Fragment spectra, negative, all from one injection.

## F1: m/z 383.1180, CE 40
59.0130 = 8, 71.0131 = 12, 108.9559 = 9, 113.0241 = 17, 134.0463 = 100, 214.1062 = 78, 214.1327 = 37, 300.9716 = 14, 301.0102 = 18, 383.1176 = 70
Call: Best ion formula, uncertain: C14H23O12-. A better scan would help confirm this. Observed at 160 s.

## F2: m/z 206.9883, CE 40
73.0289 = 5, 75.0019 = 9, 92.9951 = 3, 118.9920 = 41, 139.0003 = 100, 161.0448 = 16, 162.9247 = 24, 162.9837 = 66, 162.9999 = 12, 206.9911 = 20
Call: Unassigned. The spectrum may be mixed. Observed at 160 s.

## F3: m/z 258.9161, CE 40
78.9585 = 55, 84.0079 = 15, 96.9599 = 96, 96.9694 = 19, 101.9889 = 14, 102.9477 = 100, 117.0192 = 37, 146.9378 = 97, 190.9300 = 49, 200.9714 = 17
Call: Likely inorganic or metal-containing ion. Confidence 0.80. The spectrum may be mixed. Observed at 162 s.

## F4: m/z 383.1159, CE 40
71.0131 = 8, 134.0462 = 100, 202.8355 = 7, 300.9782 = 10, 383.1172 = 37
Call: [M-H]- of C14H20N6O5S; best candidate, uncertain: S-adenosylhomocysteine, Nc1ncnc2c1ncn2C1OC(CSCCC(N)C(=O)O)C(O)C1O. A better scan would help confirm this. Confidence 0.56. Observed at 162 s.
Chance of each structure: S-adenosylhomocysteine, Nc1ncnc2c1ncn2C1OC(CSCCC(N)C(=O)O)C(O)C1O as [M-H]-: 0.56; C[S+](CCC(N)C(=O)O)C1OC(n2cnc3c(N)ncnc32)C(O)C1O as [M-H]-: 0.05; Nc1ncnc2c1ncn2C1OC(CSC2CNC2)C(O)C1O as [M+HCOO]-: 0.03; not listed: 0.36
Annotated peaks: m/z 71.0131 C3H3O2-; m/z 134.0462 C5H4N5-

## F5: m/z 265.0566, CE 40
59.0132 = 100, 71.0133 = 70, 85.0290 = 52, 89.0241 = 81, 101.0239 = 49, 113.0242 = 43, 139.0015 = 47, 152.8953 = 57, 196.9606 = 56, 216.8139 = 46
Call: Best ion formula, uncertain: C9H13O9-. A better scan would help confirm this. Confidence 0.82. The spectrum may be mixed. Observed at 160 s.
Annotated peaks: m/z 59.0132 C2H3O2-; m/z 71.0133 C3H3O2-; m/z 85.0290 C4H5O2-; m/z 89.0241 C3H5O3-; m/z 101.0239 C4H5O3-; m/z 113.0242 C5H5O3-

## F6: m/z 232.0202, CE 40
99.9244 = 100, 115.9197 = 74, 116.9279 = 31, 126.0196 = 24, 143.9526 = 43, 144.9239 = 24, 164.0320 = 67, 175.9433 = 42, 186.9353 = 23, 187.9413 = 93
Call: Likely inorganic or metal-containing ion. Confidence 0.80. The spectrum may be mixed. Observed at 160 s.

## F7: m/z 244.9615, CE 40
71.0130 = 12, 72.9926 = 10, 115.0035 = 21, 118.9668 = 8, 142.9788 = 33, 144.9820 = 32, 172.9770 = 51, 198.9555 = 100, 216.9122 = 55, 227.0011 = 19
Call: Likely inorganic or metal-containing ion. Confidence 0.80. The spectrum may be mixed. Observed at 162 s.

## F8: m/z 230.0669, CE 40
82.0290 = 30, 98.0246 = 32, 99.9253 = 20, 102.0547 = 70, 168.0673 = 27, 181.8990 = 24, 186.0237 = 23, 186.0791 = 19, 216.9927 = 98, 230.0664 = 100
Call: Best ion formula, uncertain: C9H12NO6-. Observed at 162 s.

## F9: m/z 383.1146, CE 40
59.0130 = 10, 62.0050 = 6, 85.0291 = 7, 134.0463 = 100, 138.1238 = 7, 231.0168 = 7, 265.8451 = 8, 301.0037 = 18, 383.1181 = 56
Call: Unknown. Observed at 161 s.

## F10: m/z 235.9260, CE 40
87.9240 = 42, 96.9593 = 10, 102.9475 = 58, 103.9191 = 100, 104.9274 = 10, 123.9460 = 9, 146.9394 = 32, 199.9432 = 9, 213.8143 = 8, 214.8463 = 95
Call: Likely inorganic or metal-containing ion. Confidence 0.80. Observed at 161 s.

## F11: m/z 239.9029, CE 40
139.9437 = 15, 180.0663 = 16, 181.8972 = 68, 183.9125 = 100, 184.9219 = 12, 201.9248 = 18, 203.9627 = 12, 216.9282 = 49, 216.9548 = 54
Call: Best ion formula, uncertain: C6HCl3NO3-. Much of the strong signal is not assigned to this ion. Observed at 163 s.

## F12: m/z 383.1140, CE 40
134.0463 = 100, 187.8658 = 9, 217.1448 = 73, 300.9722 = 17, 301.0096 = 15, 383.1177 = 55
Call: No confident match or formula. Observed at 163 s.

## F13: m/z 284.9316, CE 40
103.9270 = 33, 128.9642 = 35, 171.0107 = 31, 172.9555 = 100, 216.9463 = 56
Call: Likely inorganic or metal-containing ion. Confidence 0.65. The spectrum may be mixed. Observed at 161 s.

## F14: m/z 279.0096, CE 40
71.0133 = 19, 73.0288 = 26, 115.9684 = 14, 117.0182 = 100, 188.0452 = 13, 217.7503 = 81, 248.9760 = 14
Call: Not annotated. The spectrum may be mixed. Observed at 160 s.

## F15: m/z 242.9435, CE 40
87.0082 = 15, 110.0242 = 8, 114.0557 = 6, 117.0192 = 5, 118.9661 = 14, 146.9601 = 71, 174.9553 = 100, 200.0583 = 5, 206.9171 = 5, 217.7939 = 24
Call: No annotation. Observed at 162 s.

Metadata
Species: Triticum aestivum
Acquired on: Thermo Q Exactive HF-X Orbitrap
Method: negative polarity, C18
Material: grain
Extract: 80% methanol
Strain: Zhoumai 22
Sample: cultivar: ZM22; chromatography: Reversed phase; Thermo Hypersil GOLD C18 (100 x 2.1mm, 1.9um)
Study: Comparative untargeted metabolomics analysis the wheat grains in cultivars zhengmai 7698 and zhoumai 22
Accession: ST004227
